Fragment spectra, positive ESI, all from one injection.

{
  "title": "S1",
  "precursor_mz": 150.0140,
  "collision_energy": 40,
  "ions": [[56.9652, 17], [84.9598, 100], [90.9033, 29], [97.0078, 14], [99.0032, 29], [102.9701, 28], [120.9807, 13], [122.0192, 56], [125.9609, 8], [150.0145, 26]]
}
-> Likely inorganic or metal-containing ion. Estimated probability 0.80. RT = 3.1 min

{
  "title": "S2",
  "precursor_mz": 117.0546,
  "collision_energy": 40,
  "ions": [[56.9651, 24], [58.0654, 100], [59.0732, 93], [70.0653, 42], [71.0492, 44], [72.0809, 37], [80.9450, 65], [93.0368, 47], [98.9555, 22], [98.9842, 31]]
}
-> Precursor loses CH2O2 to 71.0492. The spectrum may be mixed. RT = 3.1 min

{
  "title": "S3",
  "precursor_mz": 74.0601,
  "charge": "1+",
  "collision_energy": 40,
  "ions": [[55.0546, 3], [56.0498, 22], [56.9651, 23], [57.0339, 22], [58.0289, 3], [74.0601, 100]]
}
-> Ion C3H8NO+, likely [M+H]+ of C3H7NO; structure open. Estimated probability 0.98. RT = 3.2 min.
Annotated peaks: 74.0601 C3H8NO+ precursor | 58.0289 C2H4NO+ | 57.0339 C3H5O+ | 56.0498 C3H6N+
Candidates for C3H7NO [M+H]+, with the chance of each: Aminoacetone, CC(=O)CN 0.43 | Propanamide, CCC(N)=O 0.04 | 3-Aminopropanal, NCCC=O 0.03 | something else 0.50

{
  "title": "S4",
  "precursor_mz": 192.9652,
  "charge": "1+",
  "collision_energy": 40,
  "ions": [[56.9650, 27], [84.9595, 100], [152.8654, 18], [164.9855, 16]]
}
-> Likely inorganic or metal-containing ion. Estimated probability 0.65. RT = 3.2 min

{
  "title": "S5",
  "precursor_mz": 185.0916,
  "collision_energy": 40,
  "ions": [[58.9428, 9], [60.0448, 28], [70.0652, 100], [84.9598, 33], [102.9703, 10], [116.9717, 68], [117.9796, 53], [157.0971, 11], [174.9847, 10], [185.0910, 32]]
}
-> Ion formula probably C8H13N2O3+. The spectrum may be mixed. RT = 3.2 min

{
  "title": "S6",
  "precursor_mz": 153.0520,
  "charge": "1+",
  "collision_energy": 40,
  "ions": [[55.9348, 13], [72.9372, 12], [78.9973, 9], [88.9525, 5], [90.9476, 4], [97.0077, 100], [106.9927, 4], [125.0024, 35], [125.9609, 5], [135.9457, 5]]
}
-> Ion formula C6H10NaO3+; adduct and structure open. Another ion of the same compound would help confirm this. Some main peaks are unassigned, so the spectrum may be mixed. RT = 3.2 min

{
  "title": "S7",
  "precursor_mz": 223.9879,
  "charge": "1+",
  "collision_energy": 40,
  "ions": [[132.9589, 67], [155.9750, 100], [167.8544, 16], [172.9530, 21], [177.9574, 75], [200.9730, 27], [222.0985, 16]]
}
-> Likely inorganic or metal-containing ion. Estimated probability 0.65. RT = 3.2 min

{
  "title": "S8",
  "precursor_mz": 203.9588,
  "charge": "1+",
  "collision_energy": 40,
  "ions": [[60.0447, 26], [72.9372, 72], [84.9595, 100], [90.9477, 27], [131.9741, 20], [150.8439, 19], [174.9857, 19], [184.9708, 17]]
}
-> Likely inorganic or metal-containing ion. Estimated probability 0.80. The spectrum may be mixed. RT = 3.2 min

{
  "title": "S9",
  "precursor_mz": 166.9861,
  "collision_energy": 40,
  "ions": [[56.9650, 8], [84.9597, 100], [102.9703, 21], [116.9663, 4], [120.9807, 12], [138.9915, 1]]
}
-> Likely inorganic or metal-containing ion. Estimated probability 0.80. The spectrum may be mixed. RT = 3.2 min

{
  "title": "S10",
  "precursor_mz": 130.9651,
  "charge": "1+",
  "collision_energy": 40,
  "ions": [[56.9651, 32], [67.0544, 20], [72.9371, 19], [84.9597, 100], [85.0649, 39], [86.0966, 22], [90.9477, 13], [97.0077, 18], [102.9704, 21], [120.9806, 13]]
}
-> Likely inorganic or metal-containing ion. Estimated probability 0.80. RT = 3.2 min

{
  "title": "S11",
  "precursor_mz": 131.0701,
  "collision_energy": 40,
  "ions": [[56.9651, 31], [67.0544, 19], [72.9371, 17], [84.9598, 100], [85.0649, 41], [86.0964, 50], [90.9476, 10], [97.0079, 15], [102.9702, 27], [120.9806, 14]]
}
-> Precursor loses CH2O2 to 85.0649. The spectrum may be mixed. RT = 3.2 min

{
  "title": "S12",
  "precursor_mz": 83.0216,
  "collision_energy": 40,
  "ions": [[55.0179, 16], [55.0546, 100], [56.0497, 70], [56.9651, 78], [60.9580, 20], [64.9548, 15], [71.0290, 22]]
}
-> Ion formula probably CH4N2NaO+. Some main peaks are unassigned, so the spectrum may be mixed. RT = 3.2 min

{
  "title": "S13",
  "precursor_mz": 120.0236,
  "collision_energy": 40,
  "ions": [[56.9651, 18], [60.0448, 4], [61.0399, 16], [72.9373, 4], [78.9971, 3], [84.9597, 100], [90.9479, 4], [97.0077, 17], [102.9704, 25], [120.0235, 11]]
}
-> Likely inorganic or metal-containing ion. Estimated probability 0.80. RT = 3.3 min

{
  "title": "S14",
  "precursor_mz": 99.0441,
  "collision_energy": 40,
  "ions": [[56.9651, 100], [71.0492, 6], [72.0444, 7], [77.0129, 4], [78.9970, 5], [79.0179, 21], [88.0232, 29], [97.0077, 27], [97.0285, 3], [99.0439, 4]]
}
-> Ion formula probably C5H7O2+. Another ion of the same compound would help confirm this. Some main peaks are unassigned, so the spectrum may be mixed. The spectrum may be mixed. RT = 3.3 min

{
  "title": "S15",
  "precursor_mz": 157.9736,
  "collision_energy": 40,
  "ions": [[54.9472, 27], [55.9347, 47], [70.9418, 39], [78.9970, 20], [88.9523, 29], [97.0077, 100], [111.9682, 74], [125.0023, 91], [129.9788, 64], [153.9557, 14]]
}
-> Likely inorganic or metal-containing ion. Estimated probability 0.80. The spectrum may be mixed. RT = 3.3 min

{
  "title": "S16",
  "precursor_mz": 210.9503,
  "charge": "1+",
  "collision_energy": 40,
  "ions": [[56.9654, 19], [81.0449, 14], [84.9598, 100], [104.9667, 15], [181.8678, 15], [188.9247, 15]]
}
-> Likely inorganic or metal-containing ion. Estimated probability 0.80. The spectrum may be mixed. RT = 3.3 min

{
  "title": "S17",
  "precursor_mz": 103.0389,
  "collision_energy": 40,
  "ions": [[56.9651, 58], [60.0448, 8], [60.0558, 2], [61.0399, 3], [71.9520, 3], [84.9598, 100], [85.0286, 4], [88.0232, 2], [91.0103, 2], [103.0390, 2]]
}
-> Ion formula probably C4H7O3+. This spectrum alone may not be enough to confirm it. Some main peaks are unassigned, so the spectrum may be mixed. The spectrum may be mixed. RT = 3.3 min

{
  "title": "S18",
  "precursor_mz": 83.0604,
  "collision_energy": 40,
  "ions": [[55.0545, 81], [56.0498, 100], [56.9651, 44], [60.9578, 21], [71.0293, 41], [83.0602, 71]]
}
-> Ion C4H7N2+, likely [M+H]+ of C4H6N2; structure open. The spectrum may be mixed. RT = 3.3 min

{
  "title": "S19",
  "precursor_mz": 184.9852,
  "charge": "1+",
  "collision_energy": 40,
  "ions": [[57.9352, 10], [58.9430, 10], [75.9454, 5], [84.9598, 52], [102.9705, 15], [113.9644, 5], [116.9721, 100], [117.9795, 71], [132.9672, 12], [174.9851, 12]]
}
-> Likely inorganic or metal-containing ion. A better scan would help confirm this. Estimated probability 0.78. RT = 3.3 min

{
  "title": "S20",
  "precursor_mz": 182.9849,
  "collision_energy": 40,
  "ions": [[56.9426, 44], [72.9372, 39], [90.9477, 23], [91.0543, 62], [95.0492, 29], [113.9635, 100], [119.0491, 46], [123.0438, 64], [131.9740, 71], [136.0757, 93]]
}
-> Unassigned. RT = 3.3 min

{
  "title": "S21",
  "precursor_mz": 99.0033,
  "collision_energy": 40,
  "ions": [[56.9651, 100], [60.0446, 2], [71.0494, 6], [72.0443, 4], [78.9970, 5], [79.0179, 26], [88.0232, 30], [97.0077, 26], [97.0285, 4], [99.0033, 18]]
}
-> Not annotated. The spectrum may be mixed. RT = 3.3 min

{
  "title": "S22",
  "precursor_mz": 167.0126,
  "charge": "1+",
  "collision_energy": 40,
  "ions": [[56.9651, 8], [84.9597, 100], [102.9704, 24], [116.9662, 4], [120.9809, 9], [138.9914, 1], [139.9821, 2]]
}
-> Likely inorganic or metal-containing ion. Estimated probability 0.80. RT = 3.3 min

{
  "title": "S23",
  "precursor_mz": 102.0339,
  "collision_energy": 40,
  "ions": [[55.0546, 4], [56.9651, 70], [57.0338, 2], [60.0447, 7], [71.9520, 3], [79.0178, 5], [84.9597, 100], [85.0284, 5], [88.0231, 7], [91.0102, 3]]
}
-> Unknown. The spectrum may be mixed. RT = 3.3 min

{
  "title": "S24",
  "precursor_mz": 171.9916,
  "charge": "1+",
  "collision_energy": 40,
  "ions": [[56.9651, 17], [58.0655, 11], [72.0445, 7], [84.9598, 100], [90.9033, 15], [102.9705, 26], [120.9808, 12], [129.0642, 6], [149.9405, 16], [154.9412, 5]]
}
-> Likely inorganic or metal-containing ion. Estimated probability 0.80. RT = 3.3 min

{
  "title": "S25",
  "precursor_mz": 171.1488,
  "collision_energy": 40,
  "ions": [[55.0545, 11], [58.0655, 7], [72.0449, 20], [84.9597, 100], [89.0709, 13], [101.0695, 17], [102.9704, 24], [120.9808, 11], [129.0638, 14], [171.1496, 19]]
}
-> Ion formula probably C9H19N2O+. Some main peaks are unassigned, so the spectrum may be mixed. RT = 3.3 min

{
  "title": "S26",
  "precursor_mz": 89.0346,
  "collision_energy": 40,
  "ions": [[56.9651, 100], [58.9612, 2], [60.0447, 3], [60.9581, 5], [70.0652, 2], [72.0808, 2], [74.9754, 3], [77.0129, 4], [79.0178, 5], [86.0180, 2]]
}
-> Ion formula probably C2H5N2O2+. Some main peaks are unassigned, so the spectrum may be mixed. The spectrum may be mixed. RT = 3.3 min

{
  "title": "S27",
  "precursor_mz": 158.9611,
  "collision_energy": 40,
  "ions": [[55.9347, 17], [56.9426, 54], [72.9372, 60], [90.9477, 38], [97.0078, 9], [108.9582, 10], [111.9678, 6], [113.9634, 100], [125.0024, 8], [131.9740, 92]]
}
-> Likely inorganic or metal-containing ion. Estimated probability 0.80. RT = 3.4 min

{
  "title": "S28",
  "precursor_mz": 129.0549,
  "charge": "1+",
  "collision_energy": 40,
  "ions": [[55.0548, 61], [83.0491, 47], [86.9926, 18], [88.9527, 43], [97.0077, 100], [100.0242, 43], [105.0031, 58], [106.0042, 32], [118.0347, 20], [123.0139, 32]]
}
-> Precursor loses CH2O2 to 83.0491, C2H2O3 to 55.0548. The spectrum may be mixed. RT = 3.4 min

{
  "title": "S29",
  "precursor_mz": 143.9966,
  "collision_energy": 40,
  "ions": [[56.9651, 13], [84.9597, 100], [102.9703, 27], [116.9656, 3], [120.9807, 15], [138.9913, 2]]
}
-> Likely inorganic or metal-containing ion. Estimated probability 0.80. RT = 3.4 min

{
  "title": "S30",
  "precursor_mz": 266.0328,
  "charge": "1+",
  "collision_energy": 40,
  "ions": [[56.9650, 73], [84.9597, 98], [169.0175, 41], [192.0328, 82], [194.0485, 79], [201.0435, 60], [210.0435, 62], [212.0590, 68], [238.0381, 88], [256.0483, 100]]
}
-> Reads as calcium adduct ion (CaC10H12NO5+). Estimated probability 0.68. RT = 3.4 min

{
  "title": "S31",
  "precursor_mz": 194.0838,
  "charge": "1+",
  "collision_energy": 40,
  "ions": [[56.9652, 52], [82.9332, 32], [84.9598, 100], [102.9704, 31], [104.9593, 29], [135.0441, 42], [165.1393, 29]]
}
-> Ion formula probably C7H16NO3S+. A better scan would help confirm this. Some main peaks are unassigned, so the spectrum may be mixed. The spectrum may be mixed. RT = 3.4 min

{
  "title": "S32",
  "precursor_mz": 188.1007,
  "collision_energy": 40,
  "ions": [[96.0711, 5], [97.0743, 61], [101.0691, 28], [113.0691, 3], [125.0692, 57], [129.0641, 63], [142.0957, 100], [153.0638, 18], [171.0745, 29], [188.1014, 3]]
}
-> Precursor loses NH3 to 171.0745, H2O + NH3 to 153.0638, CH2O2 to 142.0957. RT = 3.4 min

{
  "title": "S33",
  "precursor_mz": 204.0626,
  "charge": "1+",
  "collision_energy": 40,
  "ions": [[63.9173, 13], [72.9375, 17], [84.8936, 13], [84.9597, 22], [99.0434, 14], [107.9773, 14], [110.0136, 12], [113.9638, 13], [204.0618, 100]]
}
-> Ion formula C9H11NNaO3+; adduct and structure open. Another ion of the same compound would help confirm this. RT = 3.4 min

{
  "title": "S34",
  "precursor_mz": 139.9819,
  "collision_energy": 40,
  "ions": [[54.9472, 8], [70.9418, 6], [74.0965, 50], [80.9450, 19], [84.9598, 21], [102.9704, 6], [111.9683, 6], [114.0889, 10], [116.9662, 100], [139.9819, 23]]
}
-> Likely inorganic or metal-containing ion. Estimated probability 0.80. The spectrum may be mixed. RT = 3.4 min

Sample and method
Species: Canis lupus familiaris
MS platform: Thermo Q Exactive Orbitrap
Material: serum
Run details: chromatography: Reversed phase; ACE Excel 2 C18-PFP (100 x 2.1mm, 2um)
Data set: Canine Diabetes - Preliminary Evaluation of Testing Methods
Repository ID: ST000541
